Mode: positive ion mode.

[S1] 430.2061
95.0847:28 97.1018:23 105.0326:127[C7H5O+] 105.0717:29 115.0390:51[C5H7O3+] 117.0665:31 125.0946:91[C8H13O+] 129.0688:30 131.0855:46[C10H11+] 133.0659:25 133.1003:66[C10H13+] 137.0932:27 141.0915:28 142.0759:35 147.0770:38 147.1194:30 149.0589:999[C9H9O2+] 150.0623:76 151.0711:26 157.0983:33 159.0641:53[C7H11O4+] 171.1015:29 175.1109:311[C12H15O+] 176.1118:30 193.0841:62[C11H13O3+] 197.0134:30 209.1174:23 213.1076:31 227.1281:115[C12H19O4+] 235.1318:442[C14H19O3+] 236.1354:78 239.1274:30 245.1381:82[C12H21O5+] 247.1181:49[C11H19O6+] 295.0858:30 427.2456:29
ID: Ion C20H32NO9+, likely [M+NH4]+ of C20H28O9; structure open. Likely class: Benzene and substituted derivatives. A better scan would help confirm this. (p = 0.84). It comes off at 287 s.

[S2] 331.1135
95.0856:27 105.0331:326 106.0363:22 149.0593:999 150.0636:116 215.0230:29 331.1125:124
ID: Ion C16H20NaO6+, likely [M+Na]+ of C16H20O6; structure open. (p = 0.84). It comes off at 288 s.
Possible structures for C16H20O6 [M+Na]+ (probability): 2-[2-(2-prop-2-enoyloxyethoxy)ethoxy]ethyl benzoate, C=CC(=O)OCCOCCOCCOC(=O)c1ccccc1 (9%) | CCOC(=O)CC1(C2(c3ccccc3)OCCO2)OCCO1 (8%) | not listed (83%)

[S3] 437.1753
97.1004:51[C7H13+] 98.1046:30 105.0339:31 105.0684:35 107.0858:43[C8H11+] 109.1010:34 125.0950:140 126.0981:93 133.0985:58 142.0771:33 147.1168:30 153.0936:29 157.1000:72 171.0995:61[C7H16NaO3+] 172.1022:51 175.1117:245 176.1135:70 189.1107:77[C9H17O4+] 190.1154:71 227.1273:119 228.1284:138 229.1328:32 235.1311:385 236.1362:100 245.1357:155 246.1408:155 247.1372:34 317.1341:121[C16H22NaO5+] 377.1548:334[C18H26NaO7+] 378.1616:81 417.2388:34 434.2632:38 435.1590:999 435.2363:213 435.2691:274 437.1744:134[C20H30NaO9+ (precursor)]
ID: Ion C20H30NaO9+, likely [M+Na]+ of C20H30O9; structure open. (p = 0.71). It comes off at 288 s.

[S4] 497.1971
95.0489:35 117.0686:54 131.0838:23 133.0996:49 157.0988:32 175.1105:52 215.0220:45 235.1305:31 257.1142:30 259.0927:934[C13H16NaO4+] 260.0969:121 261.1086:999[C13H18NaO4+] 262.1118:97 317.1360:65[C16H22NaO5+] 377.1546:141[C18H26NaO7+] 378.1565:32 437.1748:159[C20H30NaO9+] 438.1763:60 497.1965:159[C22H34NaO11+ (precursor)]
ID: Ion formula probably C22H34NaO11+. A better scan would help confirm this. (p = 0.72). It comes off at 288 s.

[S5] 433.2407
81.0701:26 83.0861:65[C6H11+] 97.1006:240[C7H13+] 98.1043:24 107.0848:89[C8H11+] 109.1007:24 125.0955:640[C8H13O+] 126.0987:58 135.0802:62[C9H11O+] 143.1051:47[C8H15O2+] 153.0904:87[C9H13O2+] 171.1004:304[C9H15O3+] 172.1027:23 189.1113:456[C9H17O4+] 190.1151:51 227.1267:999[C12H19O4+] 228.1301:150 245.1371:567[C12H21O5+] 246.1400:74 397.2201:110[C21H33O7+] 398.2238:32 415.2304:173[C21H35O8+] 416.2319:29
ID: Ion formula probably C21H37O9+. It comes off at 293 s.

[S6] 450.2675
83.0870:57[C6H11+] 93.0694:41[C7H9+] 97.1006:176[C7H13+] 105.0354:26 107.0859:58[C8H11+] 125.0952:381[C8H13O+] 126.0972:57 135.0802:56[C9H11O+] 143.1058:54[C8H15O2+] 149.0580:27 153.0910:85[C9H13O2+] 163.0750:47[C10H11O2+] 171.1015:276[C9H15O3+] 189.1113:429[C9H17O4+] 190.1159:48 191.1053:39 215.0223:45 227.1267:999[C12H19O4+] 228.1306:102 241.1423:26 245.1376:636[C12H21O5+] 246.1393:58 263.0775:41[C10H15O8+] 285.0647:25 289.0969:29 301.0941:48 309.1623:27 351.2191:33 397.2202:104[C21H33O7+] 398.2214:53[C20H32NO7+] 415.2282:397 416.2387:40 431.2386:25 447.2334:66 447.2710:40 448.2392:37
ID: Ion formula probably C21H40NO9+. It comes off at 293 s.

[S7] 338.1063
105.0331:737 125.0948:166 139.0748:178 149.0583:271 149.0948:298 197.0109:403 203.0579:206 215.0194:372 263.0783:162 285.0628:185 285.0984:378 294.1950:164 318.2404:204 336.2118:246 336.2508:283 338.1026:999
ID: Ion formula probably C18H18NaO5+. What was isolated is the M+1 isotope of that ion. It comes off at 296 s.

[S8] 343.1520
105.0332:999[C7H5O+] 106.0370:49 107.0852:52[C8H11+] 109.0649:35 109.1014:45[C8H13+] 111.0439:23 121.1014:23 123.0785:30 125.0969:22 147.1177:24 149.0593:49[C9H9O2+] 149.0966:22 153.0906:25 154.0665:29 156.0800:180 157.0879:85[C8H13O3+] 157.1222:33 159.0984:21 163.0751:832[C10H11O2+] 163.1107:20 164.0785:110 193.1308:27 197.0111:21 204.0412:20 211.1347:34 215.0203:26 247.0838:31 263.0782:21 277.1435:31 285.1013:24 293.2122:35
ID: Ion C20H23O5+, likely [M+H]+ of C20H22O5; structure open. (p = 0.79). It comes off at 297 s.
Possible structures for C20H22O5 [M+H]+ (probability): Di(propylene glycol) dibenzoate, CC(COCC(C)OC(=O)c1ccccc1)OC(=O)c1ccccc1 (30%) | 2-(2-benzoyloxypropoxy)propyl benzoate, CC(COC(=O)c1ccccc1)OCC(C)OC(=O)c1ccccc1 (16%) | 3-(3-benzoyloxypropoxy)propyl benzoate, O=C(OCCCOCCCOC(=O)c1ccccc1)c1ccccc1 (12%) | 2-(1-benzoyloxypropan-2-yloxy)propyl benzoate, CC(COC(=O)c1ccccc1)OC(C)COC(=O)c1ccccc1 (8%) | not listed (34%)

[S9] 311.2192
79.0520:54 81.0705:52[C6H9+] 83.0854:63[C6H11+] 93.0687:52[C7H9+] 95.0499:51[C6H7O+] 97.1019:61[C7H13+] 105.0319:338[C7H5O+] 105.0690:51[C8H9+] 107.0864:63[C8H11+] 109.0653:62[C7H9O+] 109.1026:74[C8H13+] 111.0433:45[C6H7O2+] 119.0858:86[C9H11+] 121.1005:60[C9H13+] 123.0791:55[C8H11O+] 123.1162:59[C9H15+] 125.0604:46[C7H9O2+] 133.0998:63[C10H13+] 139.1094:56 145.0994:79 149.0589:999[C9H9O2+] 149.0953:48[C10H13O+] 151.1114:115[C10H15O+] 155.1056:64[C9H15O2+] 159.1142:50 163.1098:44 165.0900:75[C10H13O2+] 165.1256:46 179.1054:45[C11H15O2+] 193.1225:67[C12H17O2+] 197.0113:69 215.0219:46 217.0751:64 235.0837:158 275.1989:55[C18H27O2+] 293.2115:109[C18H29O3+]
ID: Ion formula C18H31O4+; adduct and structure open. A better scan would help confirm this. (p = 0.97). It comes off at 297 s.

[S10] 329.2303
81.0700:56[C6H9+] 83.0500:38 83.0865:36 91.0530:28 95.0470:32 95.0852:58[C7H11+] 97.1021:40 105.0332:339[C7H5O+] 105.0698:36 107.0851:52[C8H11+] 109.0999:95[C8H13+] 121.1017:38 123.0801:26 125.0946:44[C8H13O+] 131.0842:23 133.0998:62[C10H13+] 135.1141:22 139.1103:110[C9H15O+] 147.1167:30 149.0588:999[C9H9O2+] 149.0948:30 150.0609:47 151.1106:23 153.0906:28 155.1064:65[C9H15O2+] 157.1009:38 157.1207:77[C9H17O2+] 165.1264:25 167.1043:22 173.1153:45 193.1198:71 195.1343:23 211.1316:33 275.1979:29 277.2179:24 293.2071:114
ID: Tentatively the lipid FA 18:2;O3 (C18H32O5, [M+H]+). (p = 0.58). It comes off at 298 s.

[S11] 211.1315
77.0384:63[C6H5+] 79.0556:40 81.0327:44[C5H5O+] 81.0718:36 83.0502:24 91.0547:44[C7H7+] 95.0496:185[C6H7O+] 95.0842:21 105.0331:999[C7H5O+] 105.0698:45[C8H9+] 106.0365:58 131.0837:22 149.0591:437[C9H9O2+] 151.1100:26
ID: Ion C12H19O3+, likely [M+H]+ of C12H18O3; structure open. (p = 0.85). It comes off at 299 s.

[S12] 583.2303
95.0481:69 117.0680:68 131.0860:29 143.0842:274 144.0888:60 147.0777:27 149.0589:35 157.1009:40 159.0755:31 159.1154:103 161.0958:26 183.1145:51 201.1257:399 202.1280:47 219.1374:27 247.0831:27 261.1074:26 261.1438:62[C14H22NaO3+] 267.1555:72[C13H24NaO4+] 283.1270:82 337.1066:36 343.1487:187[C18H24NaO5+] 344.1526:35 387.2029:58 403.1697:243[C20H28NaO7+] 404.1709:44 463.1897:525[C22H32NaO9+] 464.1917:133 465.2004:26 523.2102:805[C24H36NaO11+] 524.2136:236 525.2180:58 580.3447:60 581.3204:36 581.3644:81 583.2314:999[C26H40NaO13+ (precursor)]
ID: Ion formula probably C26H40NaO13+. (p = 0.58). It comes off at 302 s.

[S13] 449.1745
91.0542:14[C7H7+] 93.0687:14 97.0997:29[C7H13+] 107.0834:17 121.1000:16 125.0961:46[C8H13O+] 139.1103:34 140.1088:13 149.0608:18[C9H9O2+] 151.1126:15[C10H15O+] 153.0912:13[C9H13O2+] 163.0719:13[C8H12NaO2+] 171.1004:26 189.1125:24[C9H17O4+] 193.1171:18 197.0128:12 203.1262:31[C10H19O4+] 215.0200:15[C8H7O7+] 227.1268:52 233.0766:36[C11H14NaO4+] 241.1423:61 245.1357:75 249.1478:18 259.1522:58 267.0491:15 278.1740:13 333.0929:282[C15H18NaO7+] 334.0954:53 351.2032:18 369.1945:12[C19H29O7+] 387.1998:19 411.2340:15 429.2418:25 447.2318:58 447.2731:44 449.1747:999[C21H30NaO9+ (precursor)]
ID: Ion formula probably C21H30NaO9+. A better scan would help confirm this. (p = 0.83). It comes off at 304 s.

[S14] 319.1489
79.0532:41 105.0327:116 123.0798:58 125.0943:43[C6H14NaO+] 149.0583:177 150.0611:125 151.0602:45 197.0128:68 197.1128:248[C9H18NaO3+] 215.0179:102 235.0829:47 247.0835:43 319.1492:999[C16H24NaO5+ (precursor)]
ID: Ion C16H24NaO5+, likely [M+Na]+ of C16H24O5; structure open. Likely class: Benzene and substituted derivatives. A better scan would help confirm this. (p = 0.78). It comes off at 306 s.
Possible structures for C16H24O5 [M+Na]+ (probability): 2-[2-(2-propoxyethoxy)ethoxy]ethyl benzoate, CCCOCCOCCOCCOC(=O)c1ccccc1 (in silico) (11%) | 2-[2-(2-propan-2-yloxyethoxy)ethoxy]ethyl benzoate, CC(C)OCCOCCOCCOC(=O)c1ccccc1 (9%) | [(2R,3S)-2,3,6-trihydroxy-2,6-dimethylheptyl] benzoate, CC(C)(O)CCC(O)C(C)(O)COC(=O)c1ccccc1 (3%) | CC(CO)OCC(C)OCC(C)OC(=O)c1ccccc1 (3%) | not listed (74%)

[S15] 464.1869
89.0588:31 105.0327:128[C7H5O+] 149.0219:313[C8H5O3+] 149.0585:999[C9H9O2+] 150.0245:33 150.0623:117 193.0454:29 193.0849:83[C11H13O3+] 277.0670:20
ID: Ion C23H30NO9+, likely [M+NH4]+ of C23H26O9; structure open. Likely class: Benzene and substituted derivatives. A better scan would help confirm this. (p = 0.90). It comes off at 308 s.
Possible structures for C23H26O9 [M+NH4]+ (probability): O=C(OCCOCCOC(=O)c1ccccc1C(=O)OCCOCCO)c1ccccc1 (in silico) (7%) | O=C(OCCOCCOCCOCCOC(=O)c1ccccc1C(=O)O)c1ccccc1 (in silico) (7%) | not listed (86%)

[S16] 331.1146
105.0326:219[C7H5O+] 106.0362:21 113.0590:24 121.0274:620[C7H5O2+] 122.0308:35 149.0586:999[C9H9O2+] 150.0620:108 165.0530:686[C9H9O3+] 166.0569:63
ID: Ion C18H19O6+, likely [M+H]+ of C18H18O6; structure open. Likely class: Benzene and substituted derivatives. (p = 0.77). It comes off at 309 s.
Possible structures for C18H18O6 [M+H]+ (probability): O=C(OCCOCCOC(=O)c1ccc(O)cc1)c1ccccc1 (in silico) (16%) | O=C(OCCOCCOC(=O)c1ccccc1O)c1ccccc1 (in silico) (3%) | not listed (81%)

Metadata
Sample origin: Homo sapiens
Mass spectrometer: maXis
Study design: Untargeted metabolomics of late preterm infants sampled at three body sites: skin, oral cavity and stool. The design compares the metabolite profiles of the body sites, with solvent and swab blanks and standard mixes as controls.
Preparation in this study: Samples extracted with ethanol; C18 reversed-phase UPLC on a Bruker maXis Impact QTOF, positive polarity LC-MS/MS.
Material: oral cavity swab
Clinical group: healthy late preterm infant
Method: C18 RP-UPLC maXis Impact positive mode
Accession: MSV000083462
